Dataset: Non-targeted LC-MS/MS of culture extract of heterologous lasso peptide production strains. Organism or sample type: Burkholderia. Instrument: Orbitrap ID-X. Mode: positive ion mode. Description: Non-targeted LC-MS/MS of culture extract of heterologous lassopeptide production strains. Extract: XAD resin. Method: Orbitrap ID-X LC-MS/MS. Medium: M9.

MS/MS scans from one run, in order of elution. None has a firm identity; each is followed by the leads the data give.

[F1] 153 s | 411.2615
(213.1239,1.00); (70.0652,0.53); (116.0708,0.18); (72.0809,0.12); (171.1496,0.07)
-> Likely CC(C)C(N)C(=O)NC(C(=O)N1CCCC1C(=O)N1CCCC1C(=O)O)C(C)C or a close isomer (C20H34N4O5, [M+H]+). Confidence 0.76.
Assigned peaks: 213.1239 C10H17N2O3+ loss of C10H18N2O2; 171.1496 C9H19N2O+; 116.0708 C5H10NO2+; 72.0809 C4H10N+; 70.0652 C4H8N+
Chance of each structure for C20H34N4O5 [M+H]+: CC(C)C(N)C(=O)NC(C(=O)N1CCCC1C(=O)N1CCCC1C(=O)O)C(C)C 76%; none of these 24%

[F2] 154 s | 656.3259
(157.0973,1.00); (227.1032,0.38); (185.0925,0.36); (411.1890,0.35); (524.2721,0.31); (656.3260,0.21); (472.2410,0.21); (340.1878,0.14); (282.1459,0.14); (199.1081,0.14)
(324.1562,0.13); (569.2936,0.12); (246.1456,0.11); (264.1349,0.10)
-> [M+H]+ of C28H45N7O11; a weak lead is CCC(C)C(NC(=O)C(CCC(=O)O)NC(=O)C1CCCN1C(=O)C1CCCN1C(=O)C(N)CO)C(=O)NC(CC(N)=O)C(=O)O or something close to it. Confidence 0.51.
Assigned peaks: 656.3260 C28H46N7O11+ precursor; 569.2936 C25H41N6O9+ loss of C3H5NO2; 524.2721 C24H38N5O8+ loss of C4H8N2O3; 472.2410 C20H34N5O8+ loss of C8H12N2O3; 411.1890 C20H29NO8+•; 264.1349 C13H18N3O3+; 199.1081 C9H15N2O3+; 185.0925 C8H13N2O3+; 157.0973 C7H13N2O2+
Chance of each structure for C28H45N7O11 [M+H]+: CCC(C)C(NC(=O)C(CCC(=O)O)NC(=O)C1CCCN1C(=O)C1CCCN1C(=O)C(N)CO)C(=O)NC(CC(N)=O)C(=O)O 28%; none of these 72%

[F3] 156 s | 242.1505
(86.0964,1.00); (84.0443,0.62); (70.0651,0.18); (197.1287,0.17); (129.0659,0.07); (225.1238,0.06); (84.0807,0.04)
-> [M+H]+ of C11H19N3O3; a weak lead is CC(C)CC1NC(=O)C(CCC(N)=O)NC1=O or something close to it. Class: Carboxylic acids and derivatives. Confidence 0.63.
Assigned peaks: 225.1238 C11H17N2O3+ loss of NH3; 197.1287 C10H17N2O2+ loss of CH3NO; 129.0659 C5H9N2O2+ loss of C6H11NO; 86.0964 C5H12N+ loss of C6H8N2O3; 84.0807 C5H10N+ loss of C6H10N2O3; 84.0443 C4H6NO+ loss of C7H14N2O2; 70.0651 C4H8N+ loss of C7H12N2O3
Chance of each structure for C11H19N3O3 [M+H]+: CC(C)CC1NC(=O)C(CCC(N)=O)NC1=O 63%; none of these 37%

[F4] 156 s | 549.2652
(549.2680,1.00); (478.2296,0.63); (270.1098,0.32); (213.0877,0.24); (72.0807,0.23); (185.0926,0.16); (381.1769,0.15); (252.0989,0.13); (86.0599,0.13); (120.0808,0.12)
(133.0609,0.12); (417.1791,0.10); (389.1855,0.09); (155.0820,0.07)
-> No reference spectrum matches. No formula scored well. Low-mass fragments fit 155.0820 C7H11N2O2+, 120.0808 C8H10N+, 86.0599 C4H8NO+, 72.0807 C4H10N+.

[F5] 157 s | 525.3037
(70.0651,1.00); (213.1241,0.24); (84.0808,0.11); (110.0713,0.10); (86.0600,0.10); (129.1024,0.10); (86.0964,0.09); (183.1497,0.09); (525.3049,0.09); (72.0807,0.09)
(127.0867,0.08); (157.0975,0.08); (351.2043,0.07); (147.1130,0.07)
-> Ion C24H41N6O7+, likely [M+H]+ of C24H40N6O7; structure open. Class: Polypeptides. This scan alone may not settle the call. Confidence 0.89.
Assigned peaks: 525.3049 C24H41N6O7+ precursor; 213.1241 C10H17N2O3+; 183.1497 C10H19N2O+; 157.0975 C7H13N2O2+; 147.1130 C6H15N2O2+; 129.1024 C6H13N2O+; 127.0867 C6H11N2O+; 110.0713 C5H8N3+; 86.0964 C5H12N+; 86.0600 C4H8NO+; 84.0808 C5H10N+; 72.0807 C4H10N+; 70.0651 C4H8N+

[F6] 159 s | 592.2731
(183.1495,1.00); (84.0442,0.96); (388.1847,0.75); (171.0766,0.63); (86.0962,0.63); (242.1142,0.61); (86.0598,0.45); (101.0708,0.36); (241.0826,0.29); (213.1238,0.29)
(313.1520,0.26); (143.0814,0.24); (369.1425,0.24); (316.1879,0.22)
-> Ion C26H38N7O9+, likely [M+H]+ of C26H37N7O9; structure open. This scan alone may not settle the call. Confidence 0.76.
Assigned peaks: 316.1879 C15H22N7O+; 313.1520 C15H23NO6+•; 213.1238 C10H17N2O3+; 183.1495 C10H19N2O+; 171.0766 C7H11N2O3+; 143.0814 C6H11N2O2+; 101.0708 C4H9N2O+; 86.0962 C5H12N+; 86.0598 C4H8NO+; 84.0442 C4H6NO+
Chance of each structure for C26H37N7O9 [M+H]+: CC(NC(=O)CNC(=O)C1CC(O)CN1C(=O)C(Cc1ccccc1)NC(=O)CN)C(=O)NC(C)C(=O)NCC(=O)O (in silico) 10%; none of these 90%

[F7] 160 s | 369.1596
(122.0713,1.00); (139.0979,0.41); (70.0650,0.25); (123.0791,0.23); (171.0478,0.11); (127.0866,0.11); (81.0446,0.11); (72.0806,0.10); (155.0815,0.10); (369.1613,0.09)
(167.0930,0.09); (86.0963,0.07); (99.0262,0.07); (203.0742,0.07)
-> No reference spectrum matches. Ranked ion formulas (unconfirmed): C16H25N4O4S+, score 0.31. Low-mass fragments fit 167.0930 C7H11N4O+, 155.0815 C7H11N2O2+, 139.0979 C6H11N4+, 127.0866 C6H11N2O+, 122.0713 C6H8N3+, 86.0963 C5H12N+, 81.0446 C4H5N2+, 72.0806 C4H10N+, 70.0650 C4H8N+.

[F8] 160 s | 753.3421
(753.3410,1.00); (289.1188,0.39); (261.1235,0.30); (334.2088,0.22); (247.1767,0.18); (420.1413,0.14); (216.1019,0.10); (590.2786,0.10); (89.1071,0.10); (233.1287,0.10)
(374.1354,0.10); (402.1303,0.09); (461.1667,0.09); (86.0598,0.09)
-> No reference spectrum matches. No formula scored well. Low-mass fragments fit 89.1071 C4H13N2+, 86.0598 C4H8NO+.

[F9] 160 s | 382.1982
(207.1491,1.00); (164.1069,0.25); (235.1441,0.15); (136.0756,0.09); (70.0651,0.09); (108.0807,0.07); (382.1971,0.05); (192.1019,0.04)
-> Best ion formula, uncertain: C18H28N3O6+. Confidence 0.69.
Assigned peaks: 382.1971 C18H28N3O6+ precursor; 235.1441 C13H19N2O2+ loss of C5H9NO4; 207.1491 C12H19N2O+ loss of C6H9NO5; 192.1019 C11H14NO2+ loss of C7H14N2O4; 164.1069 C10H14NO+; 136.0756 C8H10NO+; 108.0807 C7H10N+; 70.0651 C4H8N+

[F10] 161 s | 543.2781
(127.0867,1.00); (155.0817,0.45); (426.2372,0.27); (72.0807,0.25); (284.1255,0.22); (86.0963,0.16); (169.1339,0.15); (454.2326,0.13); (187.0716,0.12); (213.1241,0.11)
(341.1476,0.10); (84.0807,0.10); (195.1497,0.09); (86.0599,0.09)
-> Ion C23H39N6O9+, likely [M+H]+ of C23H38N6O9; structure open. This scan alone may not settle the call. Confidence 0.75.
Assigned peaks: 341.1476 C16H23NO7+•; 284.1255 C14H20O6+•; 213.1241 C10H17N2O3+; 195.1497 C11H19N2O+; 187.0716 C7H11N2O4+; 169.1339 C9H17N2O+; 155.0817 C7H11N2O2+; 127.0867 C6H11N2O+; 86.0963 C5H12N+; 86.0599 C4H8NO+; 84.0807 C5H10N+; 72.0807 C4H10N+

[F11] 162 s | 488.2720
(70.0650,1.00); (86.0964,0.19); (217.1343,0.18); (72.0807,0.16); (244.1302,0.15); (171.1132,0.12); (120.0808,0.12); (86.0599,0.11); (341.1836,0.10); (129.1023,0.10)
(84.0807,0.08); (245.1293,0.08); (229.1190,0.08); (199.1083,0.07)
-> Best ion formula, uncertain: C21H38N5O8+. Another ion of the same compound would help confirm this. Confidence 0.80.
Assigned peaks: 245.1293 C14H17N2O2+; 229.1190 C10H17N2O4+; 217.1343 C13H17N2O+; 199.1083 C9H15N2O3+; 171.1132 C8H15N2O2+; 129.1023 C6H13N2O+; 120.0808 C8H10N+; 86.0964 C5H12N+; 86.0599 C4H8NO+; 84.0807 C5H10N+; 72.0807 C4H10N+; 70.0650 C4H8N+

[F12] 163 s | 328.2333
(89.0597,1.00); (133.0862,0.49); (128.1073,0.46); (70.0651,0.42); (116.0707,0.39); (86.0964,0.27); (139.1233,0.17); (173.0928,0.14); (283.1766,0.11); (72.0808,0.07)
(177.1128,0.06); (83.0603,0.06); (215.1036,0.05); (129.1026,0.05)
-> Best ion formula, uncertain: C14H34NO7+. This scan alone may not settle the call. Confidence 0.88.
Assigned peaks: 89.0597 C4H9O2+

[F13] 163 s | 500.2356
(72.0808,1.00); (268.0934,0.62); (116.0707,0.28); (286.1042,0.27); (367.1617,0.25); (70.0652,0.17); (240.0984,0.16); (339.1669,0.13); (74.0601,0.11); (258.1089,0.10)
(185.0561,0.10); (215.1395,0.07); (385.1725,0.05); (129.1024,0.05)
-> Best ion formula, uncertain: C21H34N5O9+. Confidence 0.69.
Assigned peaks: 385.1725 C16H25N4O7+ loss of C5H9NO2; 367.1617 C16H23N4O6+ loss of C5H11NO3; 339.1669 C15H23N4O5+ loss of C6H11NO4; 286.1042 C11H16N3O6+; 268.0934 C11H14N3O5+; 258.1089 C10H16N3O5+; 240.0984 C10H14N3O4+; 215.1395 C10H19N2O3+; 185.0561 C7H9N2O4+; 129.1024 C6H13N2O+; 116.0707 C5H10NO2+; 74.0601 C3H8NO+; 72.0808 C4H10N+; 70.0652 C4H8N+

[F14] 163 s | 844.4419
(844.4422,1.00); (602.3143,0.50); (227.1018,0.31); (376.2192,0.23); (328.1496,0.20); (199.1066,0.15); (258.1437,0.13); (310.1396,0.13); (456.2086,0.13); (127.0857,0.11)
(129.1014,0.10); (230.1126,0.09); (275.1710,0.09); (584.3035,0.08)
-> Best ion formula, uncertain: C36H62N9O14+. Confidence 0.68.
Assigned peaks: 844.4422 C36H62N9O14+ precursor; 328.1496 C14H22N3O6+; 310.1396 C14H20N3O5+; 275.1710 C11H23N4O4+; 258.1437 C9H18N6O3+•; 227.1018 C10H15N2O4+; 199.1066 C7H13N5O2+•; 129.1014 C6H13N2O+; 127.0857 C6H11N2O+

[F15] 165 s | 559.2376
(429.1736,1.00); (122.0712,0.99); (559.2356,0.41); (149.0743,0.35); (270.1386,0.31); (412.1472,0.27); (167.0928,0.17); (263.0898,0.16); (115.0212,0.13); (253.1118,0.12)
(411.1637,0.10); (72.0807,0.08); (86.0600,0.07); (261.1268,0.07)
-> Ion C23H39N6O6S2+, likely [M+H]+ of C23H38N6O6S2; structure open. Confidence 0.82.
Assigned peaks: 559.2356 C23H39N6O6S2+ precursor; 429.1736 C17H29N6O3S2+ loss of C6H10O3; 412.1472 C17H26N5O3S2+ loss of C6H13NO3; 411.1637 C17H27N6O2S2+ loss of C6H12O4; 270.1386 C11H20N5OS+; 253.1118 C11H17N4OS+; 167.0928 C7H11N4O+; 149.0743 C5H13N2OS+; 122.0712 C6H8N3+; 115.0212 C5H7OS+; 86.0600 C4H8NO+; 72.0807 C4H10N+
Chance of each structure for C23H38N6O6S2 [M+H]+: CC(=C(CCO)SSCCNC(=O)CCNC(=O)C(O)C(C)(C)CO)N(C=O)Cc1cnc(C)nc1N (in silico) 10%; none of these 90%

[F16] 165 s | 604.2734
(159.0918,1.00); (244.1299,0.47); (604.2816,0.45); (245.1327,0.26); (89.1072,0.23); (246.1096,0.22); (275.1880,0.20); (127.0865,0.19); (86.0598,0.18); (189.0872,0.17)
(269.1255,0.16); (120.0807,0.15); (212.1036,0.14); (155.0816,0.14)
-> Best ion formula, uncertain: C27H38N7O9+. Confidence 0.57.
Assigned peaks: 275.1880 C17H25NO2+•; 269.1255 C13H19NO5+•; 246.1096 C10H12N7O+; 245.1327 C19H17+; 212.1036 C9H14N3O3+; 189.0872 C7H13N2O4+; 159.0918 C10H11N2+; 155.0816 C7H11N2O2+; 127.0865 C6H11N2O+; 120.0807 C8H10N+; 89.1072 C4H13N2+; 86.0598 C4H8NO+

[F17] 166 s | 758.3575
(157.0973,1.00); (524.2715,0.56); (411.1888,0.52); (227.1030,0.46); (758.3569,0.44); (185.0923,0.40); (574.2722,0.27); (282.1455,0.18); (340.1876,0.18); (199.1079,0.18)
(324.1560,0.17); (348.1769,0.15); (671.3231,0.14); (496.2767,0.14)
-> Best ion formula, uncertain: C32H52N7O14+. Confidence 0.68.
Assigned peaks: 758.3569 C32H52N7O14+ precursor; 671.3231 C29H47N6O12+ loss of C3H5NO2; 574.2722 C24H40N5O11+ loss of C8H12N2O3; 199.1079 C9H15N2O3+; 185.0923 C8H13N2O3+; 157.0973 C7H13N2O2+

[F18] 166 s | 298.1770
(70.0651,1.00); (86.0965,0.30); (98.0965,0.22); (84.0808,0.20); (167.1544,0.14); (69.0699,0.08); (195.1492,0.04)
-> Ion C14H24N3O4+, likely [M+H]+ of C14H23N3O4; structure open. Confidence 0.78.
Assigned peaks: 195.1492 C11H19N2O+ loss of C3H5NO3; 167.1544 C10H19N2+ loss of C4H5NO4; 98.0965 C6H12N+; 86.0965 C5H12N+; 84.0808 C5H10N+; 70.0651 C4H8N+; 69.0699 C5H9+

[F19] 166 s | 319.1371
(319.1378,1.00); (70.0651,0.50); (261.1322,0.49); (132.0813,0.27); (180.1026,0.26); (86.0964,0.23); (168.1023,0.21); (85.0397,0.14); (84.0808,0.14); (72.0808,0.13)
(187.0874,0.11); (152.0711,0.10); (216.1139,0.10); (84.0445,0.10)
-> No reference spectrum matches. No formula scored well. Low-mass fragments fit 168.1023 C9H14NO2+, 152.0711 C8H10NO2+, 132.0813 C9H10N+, 86.0964 C5H12N+, 85.0397 C3H5N2O+, 84.0808 C5H10N+, 84.0445 C4H6NO+, 72.0808 C4H10N+, 70.0651 C4H8N+.

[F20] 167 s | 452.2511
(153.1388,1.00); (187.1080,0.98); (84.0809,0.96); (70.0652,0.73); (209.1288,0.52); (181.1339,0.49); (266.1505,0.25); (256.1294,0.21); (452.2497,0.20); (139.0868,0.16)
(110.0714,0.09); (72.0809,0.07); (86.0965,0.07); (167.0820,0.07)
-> Best ion formula, uncertain: C21H34N5O6+. Confidence 0.52.
Assigned peaks: 452.2497 C21H34N5O6+ precursor; 266.1505 C13H20N3O3+ loss of C8H14N2O3; 256.1294 C11H18N3O4+ loss of C10H16N2O2; 209.1288 C11H17N2O2+; 187.1080 C8H15N2O3+; 181.1339 C10H17N2O+; 167.0820 C8H11N2O2+; 153.1388 C9H17N2+; 139.0868 C7H11N2O+; 110.0714 C5H8N3+; 86.0965 C5H12N+; 84.0809 C5H10N+; 72.0809 C4H10N+; 70.0652 C4H8N+

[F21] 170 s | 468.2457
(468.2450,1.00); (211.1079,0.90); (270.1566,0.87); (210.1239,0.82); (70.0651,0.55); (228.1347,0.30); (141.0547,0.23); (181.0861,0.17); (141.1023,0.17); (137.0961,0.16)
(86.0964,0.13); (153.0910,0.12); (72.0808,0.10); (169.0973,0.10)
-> Best ion formula, uncertain: C21H34N5O7+. Confidence 0.78.
Assigned peaks: 468.2450 C21H34N5O7+ precursor; 270.1566 C11H20N5O3+ loss of C10H14O4; 228.1347 C10H18N3O3+; 211.1079 C10H15N2O3+; 210.1239 C10H16N3O2+; 181.0861 C10H13O3+; 169.0973 C8H13N2O2+; 153.0910 C9H13O2+; 141.1023 C7H13N2O+; 141.0547 C7H9O3+; 137.0961 C9H13O+; 86.0964 C5H12N+; 72.0808 C4H10N+; 70.0651 C4H8N+

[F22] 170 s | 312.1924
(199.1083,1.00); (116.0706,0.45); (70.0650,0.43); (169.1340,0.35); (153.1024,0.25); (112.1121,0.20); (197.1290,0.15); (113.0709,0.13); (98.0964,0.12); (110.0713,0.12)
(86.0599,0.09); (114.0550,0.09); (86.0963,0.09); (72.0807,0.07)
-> Ion C15H26N3O4+, likely [M+H]+ of C15H25N3O4; structure open. Confidence 0.85.
Assigned peaks: 199.1083 C9H15N2O3+ loss of C6H11NO; 197.1290 C10H17N2O2+ loss of C5H9NO2; 169.1340 C9H17N2O+ loss of C6H9NO3; 153.1024 C8H13N2O+ loss of C7H13NO3; 116.0706 C5H10NO2+ loss of C10H16N2O2; 114.0550 C5H8NO2+ loss of C10H18N2O2; 113.0709 C5H9N2O+ loss of C10H17NO3; 112.1121 C7H14N+; 110.0713 C5H8N3+; 98.0964 C6H12N+; 86.0963 C5H12N+; 86.0599 C4H8NO+; 72.0807 C4H10N+; 70.0650 C4H8N+
Chance of each structure for C15H25N3O4 [M+H]+: CC(C)CC1NC(C)N(CC(=O)N2CCCC2C(=O)O)C1=O (in silico) 14%; CC=C(NC(=O)C(N)CC(C)C)C(=O)N1CCCC1C(=O)O (in silico) 3%; none of these 83%

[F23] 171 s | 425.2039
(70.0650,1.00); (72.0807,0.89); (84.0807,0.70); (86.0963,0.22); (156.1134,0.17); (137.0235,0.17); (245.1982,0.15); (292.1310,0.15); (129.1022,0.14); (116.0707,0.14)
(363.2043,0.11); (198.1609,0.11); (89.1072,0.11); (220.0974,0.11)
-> Ion C19H29N4O7+, likely [M+H]+ of C19H28N4O7; structure open. This scan alone may not settle the call. Confidence 0.91.
Assigned peaks: 220.0974 C12H14NO3+; 198.1609 C10H20N3O+; 156.1134 C7H14N3O+; 137.0235 C7H5O3+; 129.1022 C6H13N2O+; 116.0707 C5H10NO2+; 89.1072 C4H13N2+; 86.0963 C5H12N+; 84.0807 C5H10N+; 72.0807 C4H10N+; 70.0650 C4H8N+

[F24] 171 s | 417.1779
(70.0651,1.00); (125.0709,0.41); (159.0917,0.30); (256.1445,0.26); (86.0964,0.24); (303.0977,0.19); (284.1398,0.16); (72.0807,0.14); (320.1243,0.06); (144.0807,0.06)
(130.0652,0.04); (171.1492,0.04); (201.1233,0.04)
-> Likely O=C(O)CC(NC(=O)C(Cc1c[nH]c2ccccc12)NC(=O)C1CCCN1)C(=O)O or a close isomer (C20H24N4O6, [M+H]+). Confidence 0.72.
Assigned peaks: 320.1243 C15H18N3O5+ loss of C5H7NO; 303.0977 C15H15N2O5+ loss of C5H10N2O; 284.1398 C16H18N3O2+ loss of C4H7NO4; 256.1445 C15H18N3O+ loss of C5H7NO5; 201.1233 C9H17N2O3+; 171.1492 C9H19N2O+; 159.0917 C10H11N2+; 144.0807 C10H10N+; 130.0652 C9H8N+; 125.0709 C6H9N2O+; 86.0964 C5H12N+; 72.0807 C4H10N+; 70.0651 C4H8N+
Chance of each structure for C20H24N4O6 [M+H]+: O=C(O)CC(NC(=O)C(Cc1c[nH]c2ccccc12)NC(=O)C1CCCN1)C(=O)O 72%; none of these 28%

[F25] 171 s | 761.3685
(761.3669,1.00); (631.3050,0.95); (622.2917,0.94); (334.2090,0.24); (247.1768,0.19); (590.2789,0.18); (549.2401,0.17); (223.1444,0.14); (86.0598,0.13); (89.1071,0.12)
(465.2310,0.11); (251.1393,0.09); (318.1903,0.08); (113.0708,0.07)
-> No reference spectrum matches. No formula scored well. Low-mass fragments fit 113.0708 C5H9N2O+, 89.1071 C4H13N2+, 86.0598 C4H8NO+.

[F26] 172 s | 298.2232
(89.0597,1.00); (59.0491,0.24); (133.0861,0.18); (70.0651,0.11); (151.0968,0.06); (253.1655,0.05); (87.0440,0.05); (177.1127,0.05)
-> Best ion formula, uncertain: C13H32NO6+. Confidence 0.61.
Assigned peaks: 253.1655 C11H25O6+ loss of C2H7N; 151.0968 C6H15O4+ loss of C7H17NO2; 89.0597 C4H9O2+; 87.0440 C4H7O2+; 59.0491 C3H7O+

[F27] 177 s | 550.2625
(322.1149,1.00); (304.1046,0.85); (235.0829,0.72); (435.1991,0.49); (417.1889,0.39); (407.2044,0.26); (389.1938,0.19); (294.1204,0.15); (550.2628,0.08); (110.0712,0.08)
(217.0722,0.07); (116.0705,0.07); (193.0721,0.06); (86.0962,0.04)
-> Ion C24H36N7O8+, likely [M+H]+ of C24H35N7O8; structure open. Confidence 0.85.
Assigned peaks: 550.2628 C24H36N7O8+ precursor; 435.1991 C19H27N6O6+ loss of C5H9NO2; 417.1889 C19H25N6O5+ loss of C5H11NO3; 407.2044 C18H27N6O5+ loss of C6H9NO3; 389.1938 C18H25N6O4+ loss of C6H11NO4; 322.1149 C13H16N5O5+; 304.1046 C13H14N5O4+; 294.1204 C12H16N5O4+; 235.0829 C10H11N4O3+; 217.0722 C10H9N4O2+; 193.0721 C8H9N4O2+; 116.0705 C5H10NO2+; 110.0712 C5H8N3+; 86.0962 C5H12N+

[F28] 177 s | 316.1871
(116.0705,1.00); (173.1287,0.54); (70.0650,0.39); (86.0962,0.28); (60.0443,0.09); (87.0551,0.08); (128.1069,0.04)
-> Ion C14H26N3O5+, likely [M+H]+ of C14H25N3O5; structure open. Confidence 1.00.
Assigned peaks: 173.1287 C8H17N2O2+ loss of C6H9NO3; 128.1069 C7H14NO+ loss of C7H12N2O4; 116.0705 C5H10NO2+; 87.0551 C3H7N2O+; 86.0962 C5H12N+; 70.0650 C4H8N+; 60.0443 C2H6NO+
Chance of each structure for C14H25N3O5 [M+H]+: Ser-Ile-Pro, CCC(C)C(NC(=O)C(N)CO)C(=O)N1CCCC1C(=O)O 22%; Ser-Leu-Pro, CC(C)CC(NC(=O)C(N)CO)C(=O)N1CCCC1C(=O)O 17%; none of these 61%

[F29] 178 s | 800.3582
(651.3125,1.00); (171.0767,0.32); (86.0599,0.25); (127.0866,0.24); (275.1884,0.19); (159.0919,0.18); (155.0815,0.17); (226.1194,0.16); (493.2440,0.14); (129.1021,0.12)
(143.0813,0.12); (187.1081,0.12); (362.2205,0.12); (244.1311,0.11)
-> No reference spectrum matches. No formula scored well. Low-mass fragments fit 171.0767 C7H11N2O3+, 159.0919 C10H11N2+, 155.0815 C7H11N2O2+, 143.0813 C6H11N2O2+, 129.1021 C6H13N2O+, 127.0866 C6H11N2O+, 86.0599 C4H8NO+.
